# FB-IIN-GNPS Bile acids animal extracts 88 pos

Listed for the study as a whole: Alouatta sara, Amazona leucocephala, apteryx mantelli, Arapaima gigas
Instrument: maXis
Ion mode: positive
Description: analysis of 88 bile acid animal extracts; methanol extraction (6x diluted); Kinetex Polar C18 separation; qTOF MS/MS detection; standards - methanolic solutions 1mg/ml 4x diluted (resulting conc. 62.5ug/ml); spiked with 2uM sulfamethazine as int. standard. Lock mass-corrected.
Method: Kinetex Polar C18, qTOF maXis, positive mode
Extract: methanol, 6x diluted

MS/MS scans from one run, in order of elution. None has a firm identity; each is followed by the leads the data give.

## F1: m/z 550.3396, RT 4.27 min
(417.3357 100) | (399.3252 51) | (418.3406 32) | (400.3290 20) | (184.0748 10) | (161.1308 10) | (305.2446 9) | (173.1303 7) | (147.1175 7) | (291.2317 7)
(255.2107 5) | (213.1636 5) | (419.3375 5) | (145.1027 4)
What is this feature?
Composition C27H52NO8S+; not identified further.

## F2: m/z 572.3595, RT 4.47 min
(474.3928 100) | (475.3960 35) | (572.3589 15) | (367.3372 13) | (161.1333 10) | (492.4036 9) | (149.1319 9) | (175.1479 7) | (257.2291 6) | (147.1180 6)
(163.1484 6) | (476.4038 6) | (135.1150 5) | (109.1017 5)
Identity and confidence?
By mass alone: 163.1484 C12H19+, 161.1333 C12H17+, 149.1319 C11H17+.

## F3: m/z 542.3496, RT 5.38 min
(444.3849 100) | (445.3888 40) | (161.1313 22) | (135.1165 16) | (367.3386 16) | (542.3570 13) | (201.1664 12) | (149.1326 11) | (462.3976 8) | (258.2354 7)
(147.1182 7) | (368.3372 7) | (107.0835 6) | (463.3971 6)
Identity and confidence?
Tentative composition C29H52NO6S+. Estimated probability 0.78.
Peaks:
- 542.3570 C29H52NO6S+ precursor
- 444.3849 C29H50NO2+ (H2O4S lost)
- 367.3386 C24H47S+
- 201.1664 C12H25S+
- 149.1326 C11H17+
- 135.1165 C10H15+

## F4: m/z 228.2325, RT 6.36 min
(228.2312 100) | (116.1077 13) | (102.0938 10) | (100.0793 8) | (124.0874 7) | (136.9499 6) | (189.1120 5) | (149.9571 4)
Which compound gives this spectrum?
Ion C14H30NO+, likely [M+H]+ of C14H29NO; structure open.

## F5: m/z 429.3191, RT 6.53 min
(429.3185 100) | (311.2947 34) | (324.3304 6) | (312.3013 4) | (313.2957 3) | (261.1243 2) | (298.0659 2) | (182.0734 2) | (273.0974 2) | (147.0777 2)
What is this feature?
Formula candidates: C24H45O6+ 0.08.

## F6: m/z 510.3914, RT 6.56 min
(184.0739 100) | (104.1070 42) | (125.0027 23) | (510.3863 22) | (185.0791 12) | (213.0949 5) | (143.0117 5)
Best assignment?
Probably LPC O-18:0, C26H56NO6P, as [M+H]+. Estimated probability 0.75.
Peaks:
- 510.3863 C26H57NO6P+ precursor
- 184.0739 C5H15NO4P+
- 104.1070 C5H14NO+

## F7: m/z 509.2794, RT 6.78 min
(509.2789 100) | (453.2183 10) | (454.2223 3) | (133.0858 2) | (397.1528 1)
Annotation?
Ion C29H43NaO4P+, likely [M+Na]+ of C29H43O4P; structure open. Class: Organic phosphoric acids and derivatives. This ion alone may not settle the call. Estimated probability 0.88.
Peaks:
- 509.2789 C29H43NaO4P+ precursor
- 453.2183 C25H35NaO4P+ (C4H8 lost)
- 397.1528 C21H27NaO4P+

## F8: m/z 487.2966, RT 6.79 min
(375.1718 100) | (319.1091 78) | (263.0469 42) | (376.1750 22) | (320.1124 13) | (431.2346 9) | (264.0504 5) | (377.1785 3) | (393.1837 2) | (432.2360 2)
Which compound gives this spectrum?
Tentatively CC(C)(C)c1cc2c(c(C(C)(C)C)c1)OP(=O)(O)Oc1c(cc(C(C)(C)C)cc1C(C)(C)C)C2 (C29H43O4P, [M+H]+). Class: Organic phosphoric acids and derivatives. Estimated probability 0.53.
Peaks:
- 431.2346 C25H36O4P+ (C4H8 lost)
- 375.1718 C21H28O4P+
- 319.1091 C17H20O4P+
- 263.0469 C13H12O4P+
Ranked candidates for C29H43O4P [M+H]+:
- CC(C)(C)c1cc2c(c(C(C)(C)C)c1)OP(=O)(O)Oc1c(cc(C(C)(C)C)cc1C(C)(C)C)C2: 53%
- CC(C)(C)c1ccc2c(C(C)(C)C)c1Cc1c(C(C)(C)C)ccc(c1C(C)(C)C)OP(=O)(O)O2: 4%
- COP1(=O)Oc2c(cc(C(C)(C)C)cc2C(C)(C)C)-c2cc(C(C)(C)C)cc(C(C)(C)C)c2O1: 4%
- CC(C)(C)c1cc2c(c(C(C)(C)C)c1)Cc1c(cc(C(C)(C)C)cc1C(C)(C)C)OP(=O)(O)O2: 4%
- none of these: 35%

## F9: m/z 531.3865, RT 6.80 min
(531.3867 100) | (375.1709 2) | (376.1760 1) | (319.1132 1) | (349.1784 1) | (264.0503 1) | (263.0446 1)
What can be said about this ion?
Tentative composition C27H56NaO8+. This ion alone may not settle the call.

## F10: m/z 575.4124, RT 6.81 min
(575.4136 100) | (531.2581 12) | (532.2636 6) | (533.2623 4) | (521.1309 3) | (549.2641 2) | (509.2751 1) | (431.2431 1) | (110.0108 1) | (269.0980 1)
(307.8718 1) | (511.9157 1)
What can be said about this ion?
Tentative composition C29H60NaO9+. This ion alone may not settle the call.

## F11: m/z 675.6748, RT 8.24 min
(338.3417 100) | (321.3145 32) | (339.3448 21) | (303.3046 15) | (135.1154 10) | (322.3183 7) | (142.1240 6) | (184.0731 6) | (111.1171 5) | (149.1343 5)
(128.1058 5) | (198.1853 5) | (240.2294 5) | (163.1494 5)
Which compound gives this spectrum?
Tentatively the lipid FA 22:1 amide (C22H43NO, [2M+H]+). This ion alone may not settle the call. Estimated probability 0.52.
Peaks:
- 338.3417 C22H44NO+
- 321.3145 C22H41O+
- 303.3046 C22H39+
- 198.1853 C12H24NO+
- 111.1171 C8H15+

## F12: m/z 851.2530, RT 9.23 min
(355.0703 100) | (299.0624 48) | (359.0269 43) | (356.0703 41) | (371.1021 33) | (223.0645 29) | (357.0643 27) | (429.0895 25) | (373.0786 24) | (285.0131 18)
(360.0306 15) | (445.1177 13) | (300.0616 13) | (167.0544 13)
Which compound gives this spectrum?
Likely siloxane background ion. Estimated probability 0.95.

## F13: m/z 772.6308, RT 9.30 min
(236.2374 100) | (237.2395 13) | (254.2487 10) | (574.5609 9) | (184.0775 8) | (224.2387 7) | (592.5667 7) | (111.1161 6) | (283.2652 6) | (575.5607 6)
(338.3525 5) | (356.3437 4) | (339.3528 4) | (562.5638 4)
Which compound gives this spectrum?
Tentatively the lipid HexCer 38:1;O3 (C44H85NO9, [M+H]+). Estimated probability 0.51.
Peaks:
- 592.5667 C38H74NO3+
- 254.2487 C16H32NO+
- 236.2374 C16H30N+
- 111.1161 C8H15+

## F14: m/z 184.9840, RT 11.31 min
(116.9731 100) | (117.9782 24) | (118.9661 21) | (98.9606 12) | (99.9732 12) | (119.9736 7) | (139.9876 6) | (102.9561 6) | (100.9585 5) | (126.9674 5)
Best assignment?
Likely inorganic or metal-containing ion. Estimated probability 0.80.

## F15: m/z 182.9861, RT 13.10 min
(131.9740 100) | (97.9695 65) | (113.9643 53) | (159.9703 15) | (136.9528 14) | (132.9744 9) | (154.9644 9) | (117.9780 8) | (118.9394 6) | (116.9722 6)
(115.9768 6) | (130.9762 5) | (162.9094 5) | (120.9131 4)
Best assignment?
Likely inorganic or metal-containing ion. Estimated probability 0.80.
